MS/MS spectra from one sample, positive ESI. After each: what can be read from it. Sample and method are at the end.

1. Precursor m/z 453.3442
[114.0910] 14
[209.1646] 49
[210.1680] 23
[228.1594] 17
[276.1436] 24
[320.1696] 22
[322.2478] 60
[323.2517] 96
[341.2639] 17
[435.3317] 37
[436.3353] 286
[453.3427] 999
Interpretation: Tentative composition C24H45N4O4+. RT 236 s.

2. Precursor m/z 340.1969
[101.0593] 110 (C5H9O2+)
[103.0749] 51 (C5H11O2+)
[117.0542] 999 (C5H9O3+)
[118.0575] 47
[124.0866] 64
[161.0805] 82 (C7H13O4+)
[182.0491] 98
[184.0423] 137
[184.1077] 414
[208.0280] 128
[211.1198] 57
[236.1177] 72
[281.1387] 188
[340.1929] 226 (C14H30NO8+ (precursor))
Interpretation: C14H30NO8+; most likely C14H26O8 as [M+NH4]+. No structure assigned. A better scan would help confirm this. RT 237 s.
Candidates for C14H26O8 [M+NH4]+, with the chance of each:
- 0.16 CCOC(=O)CCOCCOCCOCCOCCC(=O)O
- 0.11 CCOC(=O)CCOCCOCCOCCOCC(=O)OC
- 0.73 other

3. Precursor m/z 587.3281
[83.0487] 77 (C5H7O+)
[87.0435] 397 (C4H7O2+)
[89.0592] 999 (C4H9O2+)
[99.0434] 315 (C5H7O2+)
[111.0433] 290 (C6H7O2+)
[133.0854] 797 (C6H13O3+)
[155.0696] 325 (C8H11O3+)
[173.0804] 90 (C8H13O4+)
[177.1118] 121 (C8H17O4+)
[195.1220] 80 (C8H19O5+)
[199.0958] 94 (C10H15O4+)
[258.1426] 79
[287.1486] 80 (C14H23O6+)
[569.2602] 185
Interpretation: C26H51O14+; most likely C26H50O14 as [M+H]+. No structure assigned. RT 238 s.
Candidates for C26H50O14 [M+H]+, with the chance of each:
- 0.09 OCCOCCOCCOCCOCCOC1COC2C(OCCOCCOCCOCCOCCO)COC12 (in silico)
- 0.04 O=C(CCCCC(=O)OCCOCCOCCOCCOCCO)OCCOCCOCCOCCOCCO (in silico)
- 0.87 other

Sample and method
Source given for the study: environmental samples
Mass spectrometer: LTQ Orbitrap Elite
Setting: river water (Tijuana River)
Method: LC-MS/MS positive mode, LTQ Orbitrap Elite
Latitude and longitude as deposited: 32.55 N, 117.08 W
Material: seawater or river water
Extract: PPL solid-phase extraction
Site: Tijuana River
Project: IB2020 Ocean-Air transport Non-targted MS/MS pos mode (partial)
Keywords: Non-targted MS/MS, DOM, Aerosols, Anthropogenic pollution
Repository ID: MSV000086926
